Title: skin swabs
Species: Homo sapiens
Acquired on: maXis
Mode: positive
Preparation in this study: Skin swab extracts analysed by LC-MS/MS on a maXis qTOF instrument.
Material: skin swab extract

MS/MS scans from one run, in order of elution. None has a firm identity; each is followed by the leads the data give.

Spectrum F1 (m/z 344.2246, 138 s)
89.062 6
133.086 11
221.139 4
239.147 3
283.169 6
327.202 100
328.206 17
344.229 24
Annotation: [M+NH4]+ of C14H30O8, probably heptaethylene glycol, OCCOCCOCCOCCOCCOCCOCCO. Likely class: Organooxygen compounds. A better scan would help confirm this. Estimated probability 0.89.
Chance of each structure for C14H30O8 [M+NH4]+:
  heptaethylene glycol, OCCOCCOCCOCCOCCOCCOCCO 0.89
  none of these 0.11
Peak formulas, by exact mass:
  344.229 = C14H34NO8+ (precursor)
  327.202 = C14H31O8+ loss of NH3
  133.086 = C6H13O3+

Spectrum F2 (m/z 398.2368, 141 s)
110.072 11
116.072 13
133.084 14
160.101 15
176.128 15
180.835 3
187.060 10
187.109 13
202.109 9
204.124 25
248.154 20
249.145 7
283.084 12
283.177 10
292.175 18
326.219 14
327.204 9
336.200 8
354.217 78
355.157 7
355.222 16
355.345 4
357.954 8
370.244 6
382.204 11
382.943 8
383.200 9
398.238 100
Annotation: Ion formula probably C17H36NO9+. A better scan would help confirm this.

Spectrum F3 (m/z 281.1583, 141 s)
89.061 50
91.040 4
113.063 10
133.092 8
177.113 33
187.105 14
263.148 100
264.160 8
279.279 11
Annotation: Precursor loses H2O to 263.148. Tentative formulas, best first: C12H25O7+ 0.74; C13H21N4O3+ 0.13. The first would be C12H24O7 as [M+H]+. Assuming C12H25O7+: assigned ions: 263.148 C12H23O6+, 177.113 C8H17O4+, 91.040 C3H7O3+, 89.061 C4H9O2+.

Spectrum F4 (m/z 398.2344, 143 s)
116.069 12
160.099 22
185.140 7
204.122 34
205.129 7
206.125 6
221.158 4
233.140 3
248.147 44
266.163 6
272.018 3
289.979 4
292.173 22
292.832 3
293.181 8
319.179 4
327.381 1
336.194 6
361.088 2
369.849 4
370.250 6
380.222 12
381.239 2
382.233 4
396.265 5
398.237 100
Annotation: Likely formula C17H35NO9 ([M+H]+, ion C17H36NO9+). A better scan would help confirm this. Estimated probability 0.85.
Chance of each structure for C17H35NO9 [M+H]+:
  O=CN(CCOCCOCCOCCO)CCOCCOCCOCCO (in silico) 0.10
  none of these 0.90
Peak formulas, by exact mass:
  398.237 = C17H36NO9+ (precursor)
  292.173 = C13H26NO6+ loss of C4H10O3
  248.147 = C11H22NO5+ loss of C6H14O4
  233.140 = C11H21O5+ loss of C6H15NO4
  204.122 = C9H18NO4+ loss of C8H18O5
  160.099 = C7H14NO3+
  116.069 = C5H10NO2+

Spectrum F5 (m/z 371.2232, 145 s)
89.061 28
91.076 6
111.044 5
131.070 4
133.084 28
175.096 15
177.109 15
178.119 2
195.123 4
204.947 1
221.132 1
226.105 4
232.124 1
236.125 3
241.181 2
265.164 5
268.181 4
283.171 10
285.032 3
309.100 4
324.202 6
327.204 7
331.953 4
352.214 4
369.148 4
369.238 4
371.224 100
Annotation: Ion formula probably C16H35O9+. A better scan would help confirm this. Estimated probability 0.81.
Peak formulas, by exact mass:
  371.224 = C16H35O9+ (precursor)
  327.204 = C14H31O8+ loss of C2H4O
  265.164 = C12H25O6+ loss of C4H10O3
  241.181 = C14H25O3+ loss of C2H10O6
  195.123 = C8H19O5+ loss of C8H16O4
  175.096 = C8H15O4+ loss of C8H20O5
  133.084 = C6H13O3+
  131.070 = C6H11O3+
  111.044 = C6H7O2+
  91.076 = C4H11O2+
  89.061 = C4H9O2+

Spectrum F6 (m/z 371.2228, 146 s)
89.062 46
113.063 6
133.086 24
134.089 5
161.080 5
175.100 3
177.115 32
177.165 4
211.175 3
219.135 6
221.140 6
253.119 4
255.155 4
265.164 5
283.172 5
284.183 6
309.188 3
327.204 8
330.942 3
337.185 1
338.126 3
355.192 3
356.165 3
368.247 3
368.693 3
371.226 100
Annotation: Ion formula probably C16H35O9+. A better scan would help confirm this.

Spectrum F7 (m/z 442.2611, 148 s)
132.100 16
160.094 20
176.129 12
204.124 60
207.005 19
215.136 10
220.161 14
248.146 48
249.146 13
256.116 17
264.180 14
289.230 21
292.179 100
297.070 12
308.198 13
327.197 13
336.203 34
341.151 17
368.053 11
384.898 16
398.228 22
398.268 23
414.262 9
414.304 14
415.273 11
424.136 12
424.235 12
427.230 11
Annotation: Ion formula probably C19H40NO10+. A better scan would help confirm this.

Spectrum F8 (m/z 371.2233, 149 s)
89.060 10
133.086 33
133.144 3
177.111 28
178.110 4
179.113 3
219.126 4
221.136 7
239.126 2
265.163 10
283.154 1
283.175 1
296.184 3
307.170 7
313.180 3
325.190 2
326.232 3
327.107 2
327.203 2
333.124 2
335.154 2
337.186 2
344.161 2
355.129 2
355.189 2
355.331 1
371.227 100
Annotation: [M+H]+ of C16H34O9, probably Octaethylene glycol, OCCOCCOCCOCCOCCOCCOCCOCCO. Likely class: Organooxygen compounds. Estimated probability 0.84.
Chance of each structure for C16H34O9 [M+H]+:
  Octaethylene glycol, OCCOCCOCCOCCOCCOCCOCCOCCO 0.84
  none of these 0.16
Peak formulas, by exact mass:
  371.227 = C16H35O9+ (precursor)
  337.186 = C15H29O8+ loss of CH6O
  327.203 = C14H31O8+ loss of C2H4O
  283.175 = C12H27O7+ loss of C4H8O2
  283.154 = C15H23O5+ loss of CH12O4
  265.163 = C12H25O6+ loss of C4H10O3
  239.126 = C13H19O4+ loss of C3H16O5
  221.136 = C10H21O5+ loss of C6H14O4
  177.111 = C8H17O4+ loss of C8H18O5
  133.086 = C6H13O3+
  89.060 = C4H9O2+

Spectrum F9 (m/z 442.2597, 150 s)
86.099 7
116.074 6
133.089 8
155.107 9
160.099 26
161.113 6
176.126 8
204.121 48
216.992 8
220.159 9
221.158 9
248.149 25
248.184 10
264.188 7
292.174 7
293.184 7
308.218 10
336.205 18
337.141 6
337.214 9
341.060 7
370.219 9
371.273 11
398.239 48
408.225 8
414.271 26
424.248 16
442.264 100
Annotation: Ion formula probably C19H40NO10+. A better scan would help confirm this. Estimated probability 0.68.
Chance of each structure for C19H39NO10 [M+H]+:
  O=CN(CCOCCOCCOCCO)CCOCCOCCOCCOCCO (in silico) 0.12
  none of these 0.88
Peak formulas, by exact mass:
  442.264 = C19H40NO10+ (precursor)
  414.271 = C18H40NO9+ loss of CO
  408.225 = C18H34NO9+ loss of CH6O
  398.239 = C17H36NO9+ loss of C2H4O
  292.174 = C13H26NO6+ loss of C6H14O4
  248.184 = C12H26NO4+ loss of C7H14O6
  248.149 = C11H22NO5+ loss of C8H18O5
  204.121 = C9H18NO4+
  155.107 = C9H15O2+

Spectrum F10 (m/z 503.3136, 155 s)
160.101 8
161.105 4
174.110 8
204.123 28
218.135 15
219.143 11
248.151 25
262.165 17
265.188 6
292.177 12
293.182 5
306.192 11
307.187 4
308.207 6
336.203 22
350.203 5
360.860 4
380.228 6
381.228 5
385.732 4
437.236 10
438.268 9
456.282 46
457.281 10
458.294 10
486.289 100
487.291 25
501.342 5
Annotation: Precursor loses NH3 to 486.289, CH3NO to 458.294. Tentative formulas, best first: C25H47N2O6S+ 0.42.

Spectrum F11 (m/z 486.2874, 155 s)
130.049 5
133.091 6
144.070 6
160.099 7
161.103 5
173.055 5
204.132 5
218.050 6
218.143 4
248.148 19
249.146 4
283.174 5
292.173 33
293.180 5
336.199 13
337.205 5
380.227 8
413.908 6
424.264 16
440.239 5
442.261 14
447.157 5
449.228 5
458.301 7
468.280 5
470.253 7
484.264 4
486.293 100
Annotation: Precursor loses H2O to 468.280.

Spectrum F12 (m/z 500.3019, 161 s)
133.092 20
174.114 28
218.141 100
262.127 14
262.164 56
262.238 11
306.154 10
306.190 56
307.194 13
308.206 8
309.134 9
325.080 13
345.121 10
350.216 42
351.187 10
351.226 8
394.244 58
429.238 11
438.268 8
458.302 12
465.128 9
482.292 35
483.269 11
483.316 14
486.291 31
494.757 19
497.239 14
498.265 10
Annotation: Ion formula probably C22H46NO11+. Another ion of the same compound would help confirm this. Estimated probability 0.74.
Peak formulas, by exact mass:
  486.291 = C21H44NO11+ loss of CH2
  482.292 = C22H44NO10+ loss of H2O
  438.268 = C20H40NO9+ loss of C2H6O2
  394.244 = C18H36NO8+ loss of C4H10O3
  350.216 = C16H32NO7+ loss of C6H14O4
  308.206 = C14H30NO6+ loss of C8H16O5
  306.190 = C14H28NO6+ loss of C8H18O5
  262.238 = C14H32NO3+
  262.164 = C12H24NO5+
  262.127 = C11H20NO6+
  218.141 = C10H20NO4+
  174.114 = C8H16NO3+

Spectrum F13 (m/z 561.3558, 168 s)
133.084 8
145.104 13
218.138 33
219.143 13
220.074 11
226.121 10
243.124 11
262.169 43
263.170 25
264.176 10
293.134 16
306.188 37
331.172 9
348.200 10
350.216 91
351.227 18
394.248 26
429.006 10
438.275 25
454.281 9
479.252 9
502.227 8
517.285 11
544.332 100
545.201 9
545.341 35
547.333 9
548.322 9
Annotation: Ion formula probably C24H53N2O12+. Estimated probability 0.73.
Chance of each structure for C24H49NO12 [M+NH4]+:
  CC(=O)NCCOCCOCCOCCOCCOCCOCCOCCOCCOCCOCCO (in silico) 0.12
  CC(=O)N(CCOCCOCCOCCOCCO)CCOCCOCCOCCOCCOCCO (in silico) 0.04
  none of these 0.84
Peak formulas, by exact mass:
  544.332 = C24H50NO12+ loss of NH3
  331.172 = C11H27N2O9+
  243.124 = C12H19O5+
  226.121 = C15H16NO+
  220.074 = C15H10NO+
  218.138 = C10H20NO4+
  133.084 = C6H13O3+

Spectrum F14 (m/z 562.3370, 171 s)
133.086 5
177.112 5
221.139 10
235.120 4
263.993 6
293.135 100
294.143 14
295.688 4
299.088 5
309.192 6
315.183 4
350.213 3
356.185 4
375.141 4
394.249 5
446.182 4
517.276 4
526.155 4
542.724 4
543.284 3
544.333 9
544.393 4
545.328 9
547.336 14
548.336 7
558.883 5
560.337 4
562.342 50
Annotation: Tentative formulas, best first: C31H48NO8+ 0.10.

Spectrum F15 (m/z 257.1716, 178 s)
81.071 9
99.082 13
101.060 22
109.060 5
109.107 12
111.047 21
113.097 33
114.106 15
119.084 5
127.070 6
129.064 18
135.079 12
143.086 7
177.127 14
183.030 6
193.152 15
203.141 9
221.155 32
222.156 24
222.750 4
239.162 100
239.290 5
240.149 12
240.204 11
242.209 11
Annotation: Precursor loses H2O to 239.162. Tentative formulas, best first: C14H25O4+ 0.69. The first would be C14H24O4 as [M+H]+. Assuming C14H25O4+: fragments: 239.162 C14H23O3+, 221.155 C14H21O2+, 203.141 C14H19O+, 177.127 C12H17O+, 143.086 C11H11+, 135.079 C9H11O+, 119.084 C9H11+, 113.097 C7H13O+, 101.060 C5H9O2+, 99.082 C6H11O+, 81.071 C6H9+.

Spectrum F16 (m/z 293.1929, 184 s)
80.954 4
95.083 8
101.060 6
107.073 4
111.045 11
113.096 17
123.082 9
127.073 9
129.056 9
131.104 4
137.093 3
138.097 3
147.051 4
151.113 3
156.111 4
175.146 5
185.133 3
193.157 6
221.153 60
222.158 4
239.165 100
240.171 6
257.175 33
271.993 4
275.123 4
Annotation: Fragments with one fitting formula: 123.082 C8H11O+. Tentative formulas, best first: C14H29O6+ 0.19.

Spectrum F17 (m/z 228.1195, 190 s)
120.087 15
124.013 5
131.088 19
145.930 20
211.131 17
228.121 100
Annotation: Ion formula probably C9H19NNaO4+. Another ion of the same compound would help confirm this.

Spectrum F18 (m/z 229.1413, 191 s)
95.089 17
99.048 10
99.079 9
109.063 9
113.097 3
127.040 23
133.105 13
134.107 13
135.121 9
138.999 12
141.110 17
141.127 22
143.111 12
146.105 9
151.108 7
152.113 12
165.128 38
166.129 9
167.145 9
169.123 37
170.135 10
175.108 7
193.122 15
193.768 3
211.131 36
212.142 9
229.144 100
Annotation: Precursor loses H2O to 211.131, 2 H2O to 193.122, 3 H2O to 175.108. Tentative formulas, best first: C12H21O4+ 0.83. The first would be C12H20O4 as [M+H]+. Assuming C12H21O4+: fragments: 211.131 C12H19O3+, 193.122 C12H17O2+, 169.123 C10H17O2+, 167.145 C11H19O+, 165.128 C11H17O+, 141.127 C9H17O+, 127.040 C6H7O3+, 113.097 C7H13O+, 99.079 C6H11O+.

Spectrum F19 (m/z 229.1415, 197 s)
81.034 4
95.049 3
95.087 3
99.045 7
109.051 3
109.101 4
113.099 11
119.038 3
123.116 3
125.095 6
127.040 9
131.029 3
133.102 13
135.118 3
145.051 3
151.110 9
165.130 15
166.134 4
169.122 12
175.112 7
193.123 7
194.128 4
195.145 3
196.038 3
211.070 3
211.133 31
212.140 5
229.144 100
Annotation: Ion formula probably C12H21O4+. Estimated probability 0.57.
Peak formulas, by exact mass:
  229.144 = C12H21O4+ (precursor)
  211.133 = C12H19O3+ loss of H2O
  193.123 = C12H17O2+ loss of 2 H2O
  175.112 = C12H15O+ loss of 3 H2O
  169.122 = C10H17O2+ loss of C2H4O2
  151.110 = C10H15O+ loss of C2H6O3
  145.051 = C6H9O4+ loss of C6H12
  135.118 = C10H15+ loss of C2H6O4
  133.102 = C10H13+ loss of C2H8O4
  127.040 = C6H7O3+ loss of C6H14O
  125.095 = C8H13O+ loss of C4H8O3
  123.116 = C9H15+ loss of C3H6O4
  109.101 = C8H13+ loss of C4H8O4
  99.045 = C5H7O2+ loss of C7H14O2
  95.049 = C6H7O+ loss of C6H14O3
  81.034 = C5H5O+ loss of C7H16O3
